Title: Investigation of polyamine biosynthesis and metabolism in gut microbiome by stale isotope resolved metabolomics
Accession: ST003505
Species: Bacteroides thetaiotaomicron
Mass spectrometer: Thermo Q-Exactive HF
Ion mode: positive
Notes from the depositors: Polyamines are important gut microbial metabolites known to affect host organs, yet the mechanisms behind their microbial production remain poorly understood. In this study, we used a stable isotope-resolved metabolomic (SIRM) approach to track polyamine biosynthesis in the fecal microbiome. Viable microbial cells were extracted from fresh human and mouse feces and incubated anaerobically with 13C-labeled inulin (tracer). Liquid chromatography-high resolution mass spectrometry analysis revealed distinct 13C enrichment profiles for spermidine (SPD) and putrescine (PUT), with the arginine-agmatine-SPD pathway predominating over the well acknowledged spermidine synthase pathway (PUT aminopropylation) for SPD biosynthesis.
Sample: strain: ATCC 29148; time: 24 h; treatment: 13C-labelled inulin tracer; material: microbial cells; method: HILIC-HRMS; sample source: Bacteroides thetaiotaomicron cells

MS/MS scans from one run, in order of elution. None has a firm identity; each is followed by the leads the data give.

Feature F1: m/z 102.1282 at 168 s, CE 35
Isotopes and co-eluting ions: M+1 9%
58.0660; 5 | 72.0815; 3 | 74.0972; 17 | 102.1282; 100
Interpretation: [M+H]+ of C6H15N; best candidate, uncertain: Triethylamine, CCN(CC)CC. Confidence 0.55.
Fragment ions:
  102.1282: C6H16N+ (precursor)
  74.0972: C4H12N+ (C2H4 lost)
  72.0815: C4H10N+ (C2H6 lost)
  58.0660: C3H8N+ (C3H8 lost)
Candidates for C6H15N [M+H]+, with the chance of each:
  Triethylamine, CCN(CC)CC, p=55%
  not listed, p=45%

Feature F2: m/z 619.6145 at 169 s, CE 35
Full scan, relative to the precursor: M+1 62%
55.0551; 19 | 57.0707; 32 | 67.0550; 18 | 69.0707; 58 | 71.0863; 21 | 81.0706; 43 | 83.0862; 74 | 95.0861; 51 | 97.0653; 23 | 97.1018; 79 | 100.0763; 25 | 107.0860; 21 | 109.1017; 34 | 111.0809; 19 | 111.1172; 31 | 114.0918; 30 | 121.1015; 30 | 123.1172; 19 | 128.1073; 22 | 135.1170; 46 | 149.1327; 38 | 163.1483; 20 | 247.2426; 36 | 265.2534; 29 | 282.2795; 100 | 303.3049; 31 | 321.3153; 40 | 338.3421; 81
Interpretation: Ion formula probably C40H79N2O2+. Confidence 0.59.
Fragment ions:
  338.3421: C22H44NO+
  303.3049: C22H39+
  282.2795: C18H36NO+
  265.2534: C18H33O+
  247.2426: C18H31+
  163.1483: C12H19+
  149.1327: C11H17+
  135.1170: C10H15+
  128.1073: C7H14NO+
  123.1172: C9H15+
  121.1015: C9H13+
  114.0918: C6H12NO+
  111.1172: C8H15+
  111.0809: C7H11O+
  109.1017: C8H13+
  107.0860: C8H11+
  100.0763: C5H10NO+
  97.1018: C7H13+
  97.0653: C6H9O+
  95.0861: C7H11+
  83.0862: C6H11+
  81.0706: C6H9+
  71.0863: C5H11+
  69.0707: C5H9+
  67.0550: C5H7+
  57.0707: C4H9+
  55.0551: C4H7+

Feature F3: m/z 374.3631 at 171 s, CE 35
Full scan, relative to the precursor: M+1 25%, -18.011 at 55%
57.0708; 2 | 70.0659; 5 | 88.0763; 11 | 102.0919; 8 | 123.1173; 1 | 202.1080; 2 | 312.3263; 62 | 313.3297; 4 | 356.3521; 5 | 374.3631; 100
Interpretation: [M+H]+ of C22H47NO3; a weak lead is 2-[hexadecyl-[2-(2-hydroxyethoxy)ethyl]amino]ethanol, CCCCCCCCCCCCCCCCN(CCO)CCOCCO or something close to it. Confidence 0.61.
Fragment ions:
  374.3631: C22H48NO3+ (precursor)
  312.3263: C20H42NO+ (C2H6O2 lost)
  102.0919: C5H12NO+
  88.0763: C4H10NO+
  70.0659: C4H8N+
Candidates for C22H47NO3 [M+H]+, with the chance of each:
  2-[hexadecyl-[2-(2-hydroxyethoxy)ethyl]amino]ethanol, CCCCCCCCCCCCCCCCN(CCO)CCOCCO, p=61%
  not listed, p=39%

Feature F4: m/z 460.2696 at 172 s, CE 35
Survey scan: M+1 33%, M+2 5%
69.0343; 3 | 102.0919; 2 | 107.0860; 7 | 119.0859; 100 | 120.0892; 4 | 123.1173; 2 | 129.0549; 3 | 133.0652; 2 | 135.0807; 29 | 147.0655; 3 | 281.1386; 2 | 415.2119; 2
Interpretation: Ion formula probably C26H38NO6+. This scan alone may not settle the call. Confidence 0.80.
Fragment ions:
  135.0807: C9H11O+
  119.0859: C9H11+
  107.0860: C8H11+

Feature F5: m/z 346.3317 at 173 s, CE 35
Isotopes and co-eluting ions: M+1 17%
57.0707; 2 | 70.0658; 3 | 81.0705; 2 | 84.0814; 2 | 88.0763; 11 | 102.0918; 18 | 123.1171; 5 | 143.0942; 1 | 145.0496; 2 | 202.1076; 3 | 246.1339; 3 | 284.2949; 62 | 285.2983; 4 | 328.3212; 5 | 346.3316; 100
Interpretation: Ion formula C20H44NO3+; adduct and structure open.

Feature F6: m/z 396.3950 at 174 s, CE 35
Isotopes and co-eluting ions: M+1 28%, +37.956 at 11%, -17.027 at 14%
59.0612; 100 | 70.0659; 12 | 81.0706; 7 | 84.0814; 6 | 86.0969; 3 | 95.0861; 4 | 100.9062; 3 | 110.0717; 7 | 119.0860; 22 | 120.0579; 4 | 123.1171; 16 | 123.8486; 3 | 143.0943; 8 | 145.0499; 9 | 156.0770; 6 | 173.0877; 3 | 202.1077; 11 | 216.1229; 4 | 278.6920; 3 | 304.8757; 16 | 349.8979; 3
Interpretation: Ion formula probably C24H50N3O+. This ion alone may not settle the call. Confidence 0.81.
Fragment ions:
  123.1171: C9H15+
  119.0860: C9H11+
  110.0717: C5H8N3+
  84.0814: C5H10N+
  81.0706: C6H9+
  70.0659: C4H8N+
  59.0612: C2H7N2+

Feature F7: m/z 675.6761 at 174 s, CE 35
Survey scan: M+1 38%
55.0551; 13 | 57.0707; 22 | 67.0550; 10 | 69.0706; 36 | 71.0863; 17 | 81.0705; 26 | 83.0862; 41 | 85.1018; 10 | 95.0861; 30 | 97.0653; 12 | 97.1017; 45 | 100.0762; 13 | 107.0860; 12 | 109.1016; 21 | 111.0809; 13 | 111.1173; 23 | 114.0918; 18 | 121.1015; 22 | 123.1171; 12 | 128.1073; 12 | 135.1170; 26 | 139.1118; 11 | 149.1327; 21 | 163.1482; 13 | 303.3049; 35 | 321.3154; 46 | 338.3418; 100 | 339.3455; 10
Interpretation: Ion formula C44H87N2O2+; adduct and structure open. Confidence 0.99.
Fragment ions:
  321.3154: C22H41O+
  303.3049: C22H39+
  163.1482: C12H19+
  149.1327: C11H17+
  139.1118: C9H15O+
  135.1170: C10H15+
  128.1073: C7H14NO+
  123.1171: C9H15+
  121.1015: C9H13+
  114.0918: C6H12NO+
  111.1173: C8H15+
  111.0809: C7H11O+
  109.1016: C8H13+
  107.0860: C8H11+
  100.0762: C5H10NO+
  97.1017: C7H13+
  97.0653: C6H9O+
  95.0861: C7H11+
  85.1018: C6H13+
  83.0862: C6H11+
  81.0705: C6H9+
  71.0863: C5H11+
  69.0706: C5H9+
  67.0550: C5H7+
  57.0707: C4H9+
  55.0551: C4H7+

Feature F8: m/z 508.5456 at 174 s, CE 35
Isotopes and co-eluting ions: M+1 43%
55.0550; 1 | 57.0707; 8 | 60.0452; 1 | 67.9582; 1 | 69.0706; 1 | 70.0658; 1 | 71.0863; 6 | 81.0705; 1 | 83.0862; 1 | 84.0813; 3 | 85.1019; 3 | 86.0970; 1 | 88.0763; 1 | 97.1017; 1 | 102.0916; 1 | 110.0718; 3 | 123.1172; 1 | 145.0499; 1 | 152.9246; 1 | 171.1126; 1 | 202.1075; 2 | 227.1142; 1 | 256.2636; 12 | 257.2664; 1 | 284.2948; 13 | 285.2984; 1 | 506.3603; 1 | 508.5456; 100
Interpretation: Ion C34H70NO+, likely [M+H]+ of C34H69NO; structure open. Confidence 0.75.
Fragment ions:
  508.5456: C34H70NO+ (precursor)
  256.2636: C16H34NO+
  123.1172: C9H15+
  102.0916: C5H12NO+
  97.1017: C7H13+
  88.0763: C4H10NO+
  86.0970: C5H12N+
  85.1019: C6H13+
  84.0813: C5H10N+
  83.0862: C6H11+
  81.0705: C6H9+
  71.0863: C5H11+
  70.0658: C4H8N+
  69.0706: C5H9+
  60.0452: C2H6NO+
  57.0707: C4H9+
  55.0550: C4H7+

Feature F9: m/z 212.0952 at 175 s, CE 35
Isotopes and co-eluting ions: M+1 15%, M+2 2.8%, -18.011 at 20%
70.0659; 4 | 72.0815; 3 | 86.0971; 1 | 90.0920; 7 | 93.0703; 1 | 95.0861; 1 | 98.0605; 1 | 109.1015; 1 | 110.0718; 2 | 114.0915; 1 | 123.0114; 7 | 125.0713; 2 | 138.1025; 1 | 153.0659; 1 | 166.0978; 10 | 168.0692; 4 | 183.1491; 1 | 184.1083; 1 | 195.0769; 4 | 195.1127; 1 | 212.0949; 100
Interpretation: Ion formula probably C7H18NO4S+. Confidence 0.51.
Fragment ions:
  212.0949: C7H18NO4S+ (precursor)
  168.0692: C5H14NO3S+ (C2H4O lost)
  123.0114: C3H7O3S+ (C4H11NO lost)
  114.0915: C6H12NO+ (CH6O3S lost)
  98.0605: C5H8NO+
  95.0861: C7H11+
  93.0703: C7H9+
  90.0920: C4H12NO+
  86.0971: C5H12N+
  72.0815: C4H10N+
  70.0659: C4H8N+
Candidates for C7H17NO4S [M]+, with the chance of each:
  C[N+](C)(CCO)CCCS(=O)(=O)[O-], p=30%
  not listed, p=70%

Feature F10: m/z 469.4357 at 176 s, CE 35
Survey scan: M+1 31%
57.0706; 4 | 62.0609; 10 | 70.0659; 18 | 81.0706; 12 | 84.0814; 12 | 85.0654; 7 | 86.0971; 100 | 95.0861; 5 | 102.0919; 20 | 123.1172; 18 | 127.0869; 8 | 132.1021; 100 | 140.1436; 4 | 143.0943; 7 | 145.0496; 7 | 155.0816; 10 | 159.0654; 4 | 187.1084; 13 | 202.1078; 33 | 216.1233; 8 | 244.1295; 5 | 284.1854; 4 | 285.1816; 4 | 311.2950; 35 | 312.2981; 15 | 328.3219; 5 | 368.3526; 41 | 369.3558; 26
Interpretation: Ion formula probably C28H57N2O3+. This scan alone may not settle the call. Confidence 0.83.
Fragment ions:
  368.3526: C23H46NO2+
  328.3219: C20H42NO2+
  311.2950: C20H39O2+
  187.1084: C8H15N2O3+
  155.0816: C7H11N2O2+
  140.1436: C9H18N+
  132.1021: C6H14NO2+
  127.0869: C6H11N2O+
  123.1172: C9H15+
  102.0919: C5H12NO+
  95.0861: C7H11+
  86.0971: C5H12N+
  85.0654: C5H9O+
  84.0814: C5H10N+
  81.0706: C6H9+
  70.0659: C4H8N+
  62.0609: C2H8NO+
  57.0706: C4H9+

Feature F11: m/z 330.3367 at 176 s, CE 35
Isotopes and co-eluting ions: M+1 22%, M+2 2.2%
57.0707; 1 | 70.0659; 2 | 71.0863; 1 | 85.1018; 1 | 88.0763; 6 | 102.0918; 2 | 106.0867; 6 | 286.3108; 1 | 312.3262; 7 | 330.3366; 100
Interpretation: Ion formula C20H44NO2+; adduct and structure open. Confidence 1.00.
Fragment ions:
  330.3366: C20H44NO2+ (precursor)
  286.3108: C18H40NO+ (C2H4O lost)
  85.1018: C6H13+
  71.0863: C5H11+
  57.0707: C4H9+

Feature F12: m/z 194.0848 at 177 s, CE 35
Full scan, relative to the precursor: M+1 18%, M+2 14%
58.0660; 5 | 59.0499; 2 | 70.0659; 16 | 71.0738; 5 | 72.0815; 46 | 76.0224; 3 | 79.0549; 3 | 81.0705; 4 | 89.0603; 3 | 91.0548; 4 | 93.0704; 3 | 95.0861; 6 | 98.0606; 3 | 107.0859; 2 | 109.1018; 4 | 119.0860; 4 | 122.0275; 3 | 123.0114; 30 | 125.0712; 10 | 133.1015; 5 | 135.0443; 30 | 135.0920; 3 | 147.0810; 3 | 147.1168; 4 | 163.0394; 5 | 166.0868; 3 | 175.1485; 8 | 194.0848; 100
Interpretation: Ion formula probably C7H16NO3S+. This ion alone may not settle the call. Confidence 0.77.
Fragment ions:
  194.0848: C7H16NO3S+ (precursor)
  123.0114: C3H7O3S+ (C4H9N lost)
  122.0275: C3H8NO2S+ (C4H8O lost)
  98.0606: C5H8NO+ (C2H8O2S lost)
  95.0861: C7H11+ (H5NO3S lost)
  93.0704: C7H9+
  91.0548: C7H7+
  89.0603: C4H9O2+
  81.0705: C6H9+
  79.0549: C6H7+
  76.0224: C2H6NS+
  72.0815: C4H10N+
  70.0659: C4H8N+
  59.0499: C3H7O+
  58.0660: C3H8N+

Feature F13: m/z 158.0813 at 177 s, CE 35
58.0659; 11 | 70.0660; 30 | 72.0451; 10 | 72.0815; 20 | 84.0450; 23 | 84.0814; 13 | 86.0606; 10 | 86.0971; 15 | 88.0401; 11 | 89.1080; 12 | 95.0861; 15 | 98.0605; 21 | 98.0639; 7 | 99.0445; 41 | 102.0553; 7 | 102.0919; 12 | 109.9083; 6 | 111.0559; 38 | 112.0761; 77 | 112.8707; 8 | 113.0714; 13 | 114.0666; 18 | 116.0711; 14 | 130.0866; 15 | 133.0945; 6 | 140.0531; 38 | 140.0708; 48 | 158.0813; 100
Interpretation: Ion C7H12NO3+, likely [M+H]+ of C7H11NO3; structure open. Confidence 0.85. The spectrum may be mixed.
Fragment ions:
  158.0813: C7H12NO3+ (precursor)
  140.0708: C7H10NO2+ (H2O lost)
  130.0866: C6H12NO2+ (CO lost)
  116.0711: C5H10NO2+ (C2H2O lost)
  112.0761: C6H10NO+ (CH2O2 lost)
  102.0919: C5H12NO+ (C2O2 lost)
  102.0553: C4H8NO2+ (C3H4O lost)
  99.0445: C5H7O2+ (C2H5NO lost)
  98.0605: C5H8NO+ (C2H4O2 lost)
  88.0401: C3H6NO2+ (C4H6O lost)
  86.0971: C5H12N+ (C2O3 lost)
  86.0606: C4H8NO+ (C3H4O2 lost)
  84.0814: C5H10N+ (C2H2O3 lost)
  84.0450: C4H6NO+ (C3H6O2 lost)
  72.0815: C4H10N+ (C3H2O3 lost)
  72.0451: C3H6NO+ (C4H6O2 lost)
  70.0660: C4H8N+ (C3H4O3 lost)
  58.0659: C3H8N+
Candidates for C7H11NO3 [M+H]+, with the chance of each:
  N-acetylproline, CC(=O)N1CCCC1C(=O)O, p=16%
  N-(3,4-dioxopentan-2-yl)acetamide, CC(=O)NC(C)C(=O)C(C)=O, p=3%
  not listed, p=81%

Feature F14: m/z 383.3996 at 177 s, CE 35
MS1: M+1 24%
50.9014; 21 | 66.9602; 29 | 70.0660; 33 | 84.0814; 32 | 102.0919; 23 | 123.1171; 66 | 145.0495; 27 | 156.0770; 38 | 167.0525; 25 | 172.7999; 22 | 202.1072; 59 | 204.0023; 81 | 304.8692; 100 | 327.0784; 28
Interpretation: Ion formula probably C24H51N2O+. This ion alone may not settle the call. Some main peaks are unassigned, so the spectrum may be mixed.

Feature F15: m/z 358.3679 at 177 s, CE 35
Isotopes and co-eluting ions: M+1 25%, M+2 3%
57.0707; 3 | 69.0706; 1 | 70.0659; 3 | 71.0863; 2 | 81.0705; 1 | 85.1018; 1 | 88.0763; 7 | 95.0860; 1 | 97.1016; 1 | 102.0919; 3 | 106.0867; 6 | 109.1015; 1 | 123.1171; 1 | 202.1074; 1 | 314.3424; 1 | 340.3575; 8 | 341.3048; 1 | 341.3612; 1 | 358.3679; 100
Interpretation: Ion formula C22H48NO2+; adduct and structure open. Confidence 1.00.
Fragment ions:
  358.3679: C22H48NO2+ (precursor)
  314.3424: C20H44NO+ (C2H4O lost)
  123.1171: C9H15+
  109.1015: C8H13+
  97.1016: C7H13+
  95.0860: C7H11+
  85.1018: C6H13+
  81.0705: C6H9+
  71.0863: C5H11+
  69.0706: C5H9+
  57.0707: C4H9+

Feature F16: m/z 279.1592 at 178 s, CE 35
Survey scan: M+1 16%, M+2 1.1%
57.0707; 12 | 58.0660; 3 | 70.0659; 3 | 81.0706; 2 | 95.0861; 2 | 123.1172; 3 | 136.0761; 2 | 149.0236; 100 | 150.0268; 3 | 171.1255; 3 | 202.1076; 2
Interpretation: Ion C16H23O4+, likely [M+H]+ of C16H22O4; structure open. Confidence 0.98.
Fragment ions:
  149.0236: C8H5O3+
  57.0707: C4H9+
Candidates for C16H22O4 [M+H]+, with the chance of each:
  Dibutyl phthalate, CCCCOC(=O)c1ccccc1C(=O)OCCCC, p=30%
  Diisobutyl phthalate, CC(C)COC(=O)c1ccccc1C(=O)OCC(C)C, p=8%
  not listed, p=62%

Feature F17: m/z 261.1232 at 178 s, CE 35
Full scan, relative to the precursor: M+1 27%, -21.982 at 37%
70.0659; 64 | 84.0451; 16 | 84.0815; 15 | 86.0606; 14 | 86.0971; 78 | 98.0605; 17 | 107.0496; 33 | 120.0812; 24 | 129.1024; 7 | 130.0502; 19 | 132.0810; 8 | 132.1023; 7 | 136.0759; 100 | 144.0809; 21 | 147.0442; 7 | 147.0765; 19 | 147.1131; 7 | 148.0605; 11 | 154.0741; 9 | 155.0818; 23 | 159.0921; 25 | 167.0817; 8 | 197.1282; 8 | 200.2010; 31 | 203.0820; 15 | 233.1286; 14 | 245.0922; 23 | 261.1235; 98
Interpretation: [M+H]+ of C14H16N2O3; a weak lead is cyclo(tyrosyl-prolyl), O=C1NC(Cc2ccc(O)cc2)C(=O)N2CCCC12 or something close to it. Confidence 0.65.
Fragment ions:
  261.1235: C14H17N2O3+ (precursor)
  245.0922: C13H13N2O3+ (CH4 lost)
  233.1286: C13H17N2O2+ (CO lost)
  203.0820: C11H11N2O2+ (C3H6O lost)
  167.0817: C8H11N2O2+ (C6H6O lost)
  159.0921: C10H11N2+
  155.0818: C7H11N2O2+
  147.0765: C5H11N2O3+
  147.0442: C9H7O2+
  144.0809: C10H10N+
  136.0759: C8H10NO+
  132.0810: C9H10N+
  130.0502: C5H8NO3+
  129.1024: C6H13N2O+
  120.0812: C8H10N+
  107.0496: C7H7O+
  98.0605: C5H8NO+
  86.0971: C5H12N+
  86.0606: C4H8NO+
  84.0815: C5H10N+
  84.0451: C4H6NO+
  70.0659: C4H8N+
Candidates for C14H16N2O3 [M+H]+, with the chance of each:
  cyclo(tyrosyl-prolyl), O=C1NC(Cc2ccc(O)cc2)C(=O)N2CCCC12, p=65%
  O=C1NC2CCCN(C2=O)C1Cc1ccc(O)cc1, p=4%
  not listed, p=31%

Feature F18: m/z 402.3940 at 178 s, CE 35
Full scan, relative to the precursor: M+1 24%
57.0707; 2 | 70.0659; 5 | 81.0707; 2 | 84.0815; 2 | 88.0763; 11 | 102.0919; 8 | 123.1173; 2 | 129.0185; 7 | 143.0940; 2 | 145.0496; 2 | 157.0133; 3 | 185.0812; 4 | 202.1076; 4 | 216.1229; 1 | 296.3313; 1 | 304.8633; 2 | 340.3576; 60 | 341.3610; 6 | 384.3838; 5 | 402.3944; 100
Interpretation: Ion C24H52NO3+, likely [M+H]+ of C24H51NO3; structure open. Confidence 0.83.
Fragment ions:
  402.3944: C24H52NO3+ (precursor)
  340.3576: C22H46NO+ (C2H6O2 lost)
  102.0919: C5H12NO+
  88.0763: C4H10NO+
  70.0659: C4H8N+
Candidates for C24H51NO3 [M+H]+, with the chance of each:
  2-[2-(2-hydroxyethoxy)ethyl-octadecylamino]ethanol, CCCCCCCCCCCCCCCCCCN(CCO)CCOCCO, p=29%
  not listed, p=71%

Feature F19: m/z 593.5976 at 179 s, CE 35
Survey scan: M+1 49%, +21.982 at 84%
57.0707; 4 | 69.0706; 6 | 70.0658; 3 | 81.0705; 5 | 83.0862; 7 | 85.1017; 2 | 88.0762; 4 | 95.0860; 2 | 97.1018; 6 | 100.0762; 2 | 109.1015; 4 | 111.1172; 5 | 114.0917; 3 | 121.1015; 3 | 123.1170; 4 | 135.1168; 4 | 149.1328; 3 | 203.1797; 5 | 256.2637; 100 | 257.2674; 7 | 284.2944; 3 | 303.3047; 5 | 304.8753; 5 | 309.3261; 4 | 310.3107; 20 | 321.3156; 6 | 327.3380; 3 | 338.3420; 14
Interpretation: Ion formula probably C38H77N2O2+. Confidence 0.65.
Fragment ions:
  338.3420: C22H44NO+
  321.3156: C22H41O+
  310.3107: C20H40NO+
  256.2637: C16H34NO+
  203.1797: C15H23+
  135.1168: C10H15+
  111.1172: C8H15+
  97.1018: C7H13+
  83.0862: C6H11+
  81.0705: C6H9+
  69.0706: C5H9+
  57.0707: C4H9+
